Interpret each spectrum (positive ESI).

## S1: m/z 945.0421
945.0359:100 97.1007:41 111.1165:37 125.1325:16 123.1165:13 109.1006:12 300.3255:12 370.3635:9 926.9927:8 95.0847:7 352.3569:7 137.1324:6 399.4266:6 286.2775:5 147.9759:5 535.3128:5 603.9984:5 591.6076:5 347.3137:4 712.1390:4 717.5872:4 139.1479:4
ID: Small ions: 139.1479 C10H19+, 137.1324 C10H17+, 125.1325 C9H17+, 123.1165 C9H15+, 111.1165 C8H15+, 109.1006 C8H13+, 97.1007 C7H13+, 95.0847 C7H11+. Observed at 75.8 min.

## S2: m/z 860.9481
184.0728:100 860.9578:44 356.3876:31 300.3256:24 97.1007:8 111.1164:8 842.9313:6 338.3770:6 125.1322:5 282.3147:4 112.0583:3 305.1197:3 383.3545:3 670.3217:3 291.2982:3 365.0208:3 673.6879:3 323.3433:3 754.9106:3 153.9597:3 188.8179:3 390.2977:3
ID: Small ions: 125.1322 C9H17+, 111.1164 C8H15+, 97.1007 C7H13+. Observed at 75.7 min.

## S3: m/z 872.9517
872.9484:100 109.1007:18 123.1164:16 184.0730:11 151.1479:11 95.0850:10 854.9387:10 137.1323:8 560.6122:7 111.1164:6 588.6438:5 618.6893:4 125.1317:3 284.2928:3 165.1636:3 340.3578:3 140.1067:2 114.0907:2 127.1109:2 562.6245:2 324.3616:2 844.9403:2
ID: Small ions: 165.1636 C12H21+, 151.1479 C11H19+, 140.1067 C8H14NO+, 137.1323 C10H17+, 125.1317 C9H17+, 123.1164 C9H15+, 114.0907 C6H12NO+, 111.1164 C8H15+, 109.1007 C8H13+, 95.0850 C7H11+. Observed at 74.8 min.

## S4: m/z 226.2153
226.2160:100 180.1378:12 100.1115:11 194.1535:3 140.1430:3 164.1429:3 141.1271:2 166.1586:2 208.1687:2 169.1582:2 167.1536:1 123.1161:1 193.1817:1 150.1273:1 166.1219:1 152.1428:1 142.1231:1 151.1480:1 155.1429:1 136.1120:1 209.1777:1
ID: Small ions: 169.1582 C11H21O+, 167.1536 C10H19N2+, 166.1586 C11H20N+, 152.1428 C10H18N+, 151.1480 C11H19+, 141.1271 C9H17O+, 140.1430 C9H18N+, 123.1161 C9H15+, 100.1115 C6H14N+. Observed at 79.5 min.

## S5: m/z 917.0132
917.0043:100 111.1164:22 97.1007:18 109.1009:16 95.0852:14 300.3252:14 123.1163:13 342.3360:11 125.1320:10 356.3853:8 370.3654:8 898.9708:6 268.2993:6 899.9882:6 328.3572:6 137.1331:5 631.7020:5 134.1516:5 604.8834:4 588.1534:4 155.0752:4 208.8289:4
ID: Small ions: 125.1320 C9H17+, 123.1163 C9H15+, 111.1164 C8H15+, 109.1009 C8H13+, 97.1007 C7H13+, 95.0852 C7H11+. Observed at 75.6 min.

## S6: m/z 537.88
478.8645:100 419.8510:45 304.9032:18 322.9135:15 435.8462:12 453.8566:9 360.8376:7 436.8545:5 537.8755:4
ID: Reads as inorganic or metal-containing ion. Estimated probability 0.80. Observed at 77.9 min.

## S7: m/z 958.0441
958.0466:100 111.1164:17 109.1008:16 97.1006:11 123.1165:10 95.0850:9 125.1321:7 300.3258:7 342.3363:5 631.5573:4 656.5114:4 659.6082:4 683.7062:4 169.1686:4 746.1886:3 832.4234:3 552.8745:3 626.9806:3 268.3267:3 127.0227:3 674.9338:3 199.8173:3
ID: Small ions: 125.1321 C9H17+, 123.1165 C9H15+, 111.1164 C8H15+, 109.1008 C8H13+, 97.1006 C7H13+, 95.0850 C7H11+. Observed at 76.2 min.

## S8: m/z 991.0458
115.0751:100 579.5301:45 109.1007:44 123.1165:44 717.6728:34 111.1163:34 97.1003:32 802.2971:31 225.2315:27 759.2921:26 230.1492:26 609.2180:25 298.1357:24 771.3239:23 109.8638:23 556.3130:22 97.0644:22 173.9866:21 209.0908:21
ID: Small ions: 123.1165 C9H15+, 115.0751 C6H11O2+, 111.1163 C8H15+, 109.1007 C8H13+, 97.1003 C7H13+, 97.0644 C6H9O+. Observed at 74.8 min.

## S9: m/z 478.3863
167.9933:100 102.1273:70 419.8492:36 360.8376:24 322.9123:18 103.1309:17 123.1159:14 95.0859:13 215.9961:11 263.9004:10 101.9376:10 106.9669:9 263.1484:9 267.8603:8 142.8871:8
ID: Small ions: 123.1159 C9H15+, 102.1273 C6H16N+, 95.0859 C7H11+. Observed at 75.2 min.

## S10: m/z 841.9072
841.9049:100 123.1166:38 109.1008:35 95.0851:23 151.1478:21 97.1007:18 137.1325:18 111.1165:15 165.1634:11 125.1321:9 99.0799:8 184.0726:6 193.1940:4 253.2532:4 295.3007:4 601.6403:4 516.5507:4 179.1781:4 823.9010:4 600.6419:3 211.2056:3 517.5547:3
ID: Small ions: 165.1634 C12H21+, 151.1478 C11H19+, 137.1325 C10H17+, 125.1321 C9H17+, 123.1166 C9H15+, 111.1165 C8H15+, 109.1008 C8H13+, 99.0799 C6H11O+, 97.1007 C7H13+, 95.0851 C7H11+. Observed at 75.1 min.

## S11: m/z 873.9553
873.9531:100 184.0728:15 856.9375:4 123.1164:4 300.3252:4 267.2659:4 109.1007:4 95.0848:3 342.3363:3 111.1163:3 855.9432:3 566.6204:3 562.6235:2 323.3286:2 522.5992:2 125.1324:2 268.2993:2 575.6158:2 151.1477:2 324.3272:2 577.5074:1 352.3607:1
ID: Small ions: 151.1477 C11H19+, 125.1324 C9H17+, 123.1164 C9H15+, 111.1163 C8H15+, 109.1007 C8H13+, 95.0848 C7H11+. Observed at 74.9 min.

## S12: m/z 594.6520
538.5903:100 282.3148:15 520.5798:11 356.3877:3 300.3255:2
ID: Not annotated. Observed at 75.2 min.

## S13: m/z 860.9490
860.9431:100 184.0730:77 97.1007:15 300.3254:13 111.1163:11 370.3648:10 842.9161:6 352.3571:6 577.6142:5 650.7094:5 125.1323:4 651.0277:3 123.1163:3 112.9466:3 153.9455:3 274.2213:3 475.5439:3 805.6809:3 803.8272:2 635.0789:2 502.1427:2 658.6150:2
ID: Small ions: 125.1323 C9H17+, 111.1163 C8H15+, 97.1007 C7H13+. Observed at 74.7 min.

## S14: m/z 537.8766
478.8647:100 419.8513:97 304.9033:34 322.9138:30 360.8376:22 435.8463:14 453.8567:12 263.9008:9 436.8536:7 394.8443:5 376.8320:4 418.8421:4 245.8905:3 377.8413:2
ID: Reads as inorganic or metal-containing ion. Estimated probability 0.80. Observed at 80.0 min.

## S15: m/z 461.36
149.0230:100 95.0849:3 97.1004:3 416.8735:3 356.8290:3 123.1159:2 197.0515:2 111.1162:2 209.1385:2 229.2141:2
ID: No annotation. Observed at 75.1 min.

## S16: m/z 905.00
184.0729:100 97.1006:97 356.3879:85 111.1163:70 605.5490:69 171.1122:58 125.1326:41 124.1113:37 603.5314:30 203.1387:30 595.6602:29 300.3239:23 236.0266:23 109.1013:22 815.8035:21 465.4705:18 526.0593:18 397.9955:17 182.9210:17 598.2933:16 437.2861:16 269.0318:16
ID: Small ions: 171.1122 C8H15N2O2+, 125.1326 C9H17+, 124.1113 C8H14N+, 111.1163 C8H15+, 109.1013 C8H13+, 97.1006 C7H13+. Observed at 75.4 min.

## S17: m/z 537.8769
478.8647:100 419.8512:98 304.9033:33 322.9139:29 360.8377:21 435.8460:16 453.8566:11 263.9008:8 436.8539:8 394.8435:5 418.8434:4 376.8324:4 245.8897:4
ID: Reads as inorganic or metal-containing ion. Estimated probability 0.80. Observed at 81.1 min.

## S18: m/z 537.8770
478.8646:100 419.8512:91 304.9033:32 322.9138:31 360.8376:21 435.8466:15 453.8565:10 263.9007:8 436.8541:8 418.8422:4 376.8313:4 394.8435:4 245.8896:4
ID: Reads as inorganic or metal-containing ion. Estimated probability 0.80. Observed at 78.9 min.

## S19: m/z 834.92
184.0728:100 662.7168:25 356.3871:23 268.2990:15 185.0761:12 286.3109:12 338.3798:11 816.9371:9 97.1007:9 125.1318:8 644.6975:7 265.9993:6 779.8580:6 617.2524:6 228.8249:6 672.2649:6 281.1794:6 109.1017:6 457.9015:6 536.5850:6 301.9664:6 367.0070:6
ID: Small ions: 125.1318 C9H17+, 97.1007 C7H13+. Observed at 75.3 min.

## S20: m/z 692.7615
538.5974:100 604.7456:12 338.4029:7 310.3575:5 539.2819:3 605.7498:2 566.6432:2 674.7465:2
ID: Reads as inorganic or metal-containing ion. This scan alone may not settle the call. Estimated probability 0.78. Observed at 77.8 min.

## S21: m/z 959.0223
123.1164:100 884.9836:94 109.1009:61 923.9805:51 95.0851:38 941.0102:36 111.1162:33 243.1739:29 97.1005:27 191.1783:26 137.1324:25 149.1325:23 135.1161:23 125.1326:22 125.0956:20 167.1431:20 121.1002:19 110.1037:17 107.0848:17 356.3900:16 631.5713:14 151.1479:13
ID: Small ions: 167.1431 C11H19O+, 151.1479 C11H19+, 149.1325 C11H17+, 137.1324 C10H17+, 135.1161 C10H15+, 125.1326 C9H17+, 125.0956 C8H13O+, 123.1164 C9H15+, 121.1002 C9H13+, 111.1162 C8H15+, 109.1009 C8H13+, 107.0848 C8H11+, 97.1005 C7H13+, 95.0851 C7H11+. Observed at 74.9 min.

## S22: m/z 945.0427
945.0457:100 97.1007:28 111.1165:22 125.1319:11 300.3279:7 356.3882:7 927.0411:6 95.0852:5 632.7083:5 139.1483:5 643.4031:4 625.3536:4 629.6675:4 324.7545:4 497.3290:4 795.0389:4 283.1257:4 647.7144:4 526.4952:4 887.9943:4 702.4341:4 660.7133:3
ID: Small ions: 139.1483 C10H19+, 125.1319 C9H17+, 111.1165 C8H15+, 97.1007 C7H13+, 95.0852 C7H11+. Observed at 76.8 min.

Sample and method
Organism: Homo sapiens
Instrument: LTQ Orbitrap Velos
Study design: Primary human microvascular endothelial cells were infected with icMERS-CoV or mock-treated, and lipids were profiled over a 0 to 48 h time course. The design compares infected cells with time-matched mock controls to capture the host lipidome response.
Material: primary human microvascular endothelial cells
Time: 12 h
Treatment: mock infection
Method: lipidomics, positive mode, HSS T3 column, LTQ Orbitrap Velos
Extract: MPLEx chloroform phase (lipids)
Dataset: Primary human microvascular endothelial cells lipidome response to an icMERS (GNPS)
